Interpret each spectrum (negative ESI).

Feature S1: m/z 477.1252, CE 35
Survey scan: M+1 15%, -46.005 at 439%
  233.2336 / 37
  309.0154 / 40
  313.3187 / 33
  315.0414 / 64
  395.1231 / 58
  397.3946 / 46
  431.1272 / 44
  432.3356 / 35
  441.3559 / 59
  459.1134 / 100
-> Ion formula probably C19H25O14-. Another ion of the same compound would help confirm this. Some main peaks are unassigned, so the spectrum may be mixed. Retention time: 1835 s.

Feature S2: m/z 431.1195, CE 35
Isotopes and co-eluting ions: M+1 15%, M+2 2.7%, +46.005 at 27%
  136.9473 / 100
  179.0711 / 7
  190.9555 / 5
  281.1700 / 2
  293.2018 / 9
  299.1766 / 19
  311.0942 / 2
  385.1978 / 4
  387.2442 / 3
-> Ion formula C18H23O12-; adduct and structure open. This scan alone may not settle the call. Some main peaks are unassigned, so the spectrum may be mixed. Retention time: 1836 s.

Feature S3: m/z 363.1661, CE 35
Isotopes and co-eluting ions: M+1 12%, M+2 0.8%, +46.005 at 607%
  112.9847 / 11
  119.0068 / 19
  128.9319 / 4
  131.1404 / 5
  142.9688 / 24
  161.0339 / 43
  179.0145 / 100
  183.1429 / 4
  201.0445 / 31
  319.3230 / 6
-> Ion formula C16H27O9-; adduct and structure open. This scan alone may not settle the call. Some main peaks are unassigned, so the spectrum may be mixed. Retention time: 1847 s.

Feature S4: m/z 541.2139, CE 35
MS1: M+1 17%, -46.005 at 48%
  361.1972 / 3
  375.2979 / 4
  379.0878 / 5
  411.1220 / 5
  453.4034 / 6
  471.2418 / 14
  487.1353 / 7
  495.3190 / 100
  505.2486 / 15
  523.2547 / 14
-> Ion formula probably C22H37O15-. This scan alone may not settle the call. Some main peaks are unassigned, so the spectrum may be mixed. Retention time: 1850 s.

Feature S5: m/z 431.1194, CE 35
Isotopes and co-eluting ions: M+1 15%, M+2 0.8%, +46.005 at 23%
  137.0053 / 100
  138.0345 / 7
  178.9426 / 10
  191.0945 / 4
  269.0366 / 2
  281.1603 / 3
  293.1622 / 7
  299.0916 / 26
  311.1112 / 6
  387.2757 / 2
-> Ion formula C18H23O12-; adduct and structure open. This scan alone may not settle the call. Some main peaks are unassigned, so the spectrum may be mixed. Retention time: 1843 s.

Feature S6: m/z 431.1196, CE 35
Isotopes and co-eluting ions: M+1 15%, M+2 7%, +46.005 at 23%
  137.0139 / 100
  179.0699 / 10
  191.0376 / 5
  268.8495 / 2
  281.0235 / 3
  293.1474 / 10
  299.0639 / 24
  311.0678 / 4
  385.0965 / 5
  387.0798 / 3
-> Ion formula C18H23O12-; adduct and structure open. This scan alone may not settle the call. Some main peaks are unassigned, so the spectrum may be mixed. Retention time: 1834 s.

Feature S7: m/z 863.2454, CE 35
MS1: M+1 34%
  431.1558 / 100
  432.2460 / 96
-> Ion formula probably C36H47O24-. Another ion of the same compound would help confirm this. Confidence 0.73. Retention time: 1846 s.
Assigned peaks: 431.1558 C19H27O11-; 432.2460 C32H32O-•

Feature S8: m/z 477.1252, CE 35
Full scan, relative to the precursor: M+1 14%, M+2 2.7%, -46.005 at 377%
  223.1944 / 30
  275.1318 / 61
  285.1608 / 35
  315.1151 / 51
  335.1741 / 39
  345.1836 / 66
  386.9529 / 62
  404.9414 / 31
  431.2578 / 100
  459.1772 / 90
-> Ion formula probably C19H25O14-. Another ion of the same compound would help confirm this. Some main peaks are unassigned, so the spectrum may be mixed. Retention time: 1837 s.

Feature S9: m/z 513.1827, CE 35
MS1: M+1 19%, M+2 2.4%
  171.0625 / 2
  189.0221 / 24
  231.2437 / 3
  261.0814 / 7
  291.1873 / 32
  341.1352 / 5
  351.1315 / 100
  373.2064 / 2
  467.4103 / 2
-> Ion formula C20H33O15-; adduct and structure open. This scan alone may not settle the call. Retention time: 1844 s.

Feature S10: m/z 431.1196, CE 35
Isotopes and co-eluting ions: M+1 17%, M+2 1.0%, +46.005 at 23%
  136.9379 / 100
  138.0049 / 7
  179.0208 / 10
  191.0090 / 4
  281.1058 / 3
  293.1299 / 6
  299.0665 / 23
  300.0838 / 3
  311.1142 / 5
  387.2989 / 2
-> Ion formula C18H23O12-; adduct and structure open. This scan alone may not settle the call. Some main peaks are unassigned, so the spectrum may be mixed. Retention time: 1839 s.

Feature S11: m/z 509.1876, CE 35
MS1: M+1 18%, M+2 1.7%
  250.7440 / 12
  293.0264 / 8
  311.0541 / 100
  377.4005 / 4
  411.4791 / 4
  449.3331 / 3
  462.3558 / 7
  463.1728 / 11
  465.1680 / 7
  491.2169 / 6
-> Ion formula probably C21H33O14-. This scan alone may not settle the call. Some main peaks are unassigned, so the spectrum may be mixed. Retention time: 1851 s.

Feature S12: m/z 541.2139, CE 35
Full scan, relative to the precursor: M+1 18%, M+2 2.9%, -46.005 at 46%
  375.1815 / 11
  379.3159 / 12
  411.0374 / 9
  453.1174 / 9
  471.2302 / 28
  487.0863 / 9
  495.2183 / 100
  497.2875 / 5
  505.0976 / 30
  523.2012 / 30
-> Ion formula probably C22H37O15-. This scan alone may not settle the call. Some main peaks are unassigned, so the spectrum may be mixed. Retention time: 1848 s.

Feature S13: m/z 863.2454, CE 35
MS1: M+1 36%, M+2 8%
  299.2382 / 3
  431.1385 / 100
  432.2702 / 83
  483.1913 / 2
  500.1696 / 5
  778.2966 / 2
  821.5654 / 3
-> Ion formula C36H47O24-; adduct and structure open. Another ion of the same compound would help confirm this. Retention time: 1848 s.

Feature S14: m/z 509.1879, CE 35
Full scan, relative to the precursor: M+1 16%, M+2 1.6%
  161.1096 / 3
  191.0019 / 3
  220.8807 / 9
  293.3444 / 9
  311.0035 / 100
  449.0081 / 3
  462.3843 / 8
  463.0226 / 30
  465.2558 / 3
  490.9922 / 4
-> Ion formula probably C21H33O14-. This scan alone may not settle the call. Some main peaks are unassigned, so the spectrum may be mixed. Retention time: 1852 s.

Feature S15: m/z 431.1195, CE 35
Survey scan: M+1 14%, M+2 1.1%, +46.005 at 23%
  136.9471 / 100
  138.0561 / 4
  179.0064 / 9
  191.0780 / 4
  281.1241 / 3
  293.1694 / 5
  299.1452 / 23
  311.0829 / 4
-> Ion formula C18H23O12-; adduct and structure open. This scan alone may not settle the call. Some main peaks are unassigned, so the spectrum may be mixed. Retention time: 1841 s.

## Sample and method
Listed for the study as a whole: Petroselinum crispum, blank sample
Instrument: LTQ-FT (Thermo Fisher Scientific)
Sample metadata: cultivar: Paramount; treatment: greenhouse grown, 34S labeled; organism: Petroselinum crispum
Data set: LC-MS analysis of parsley
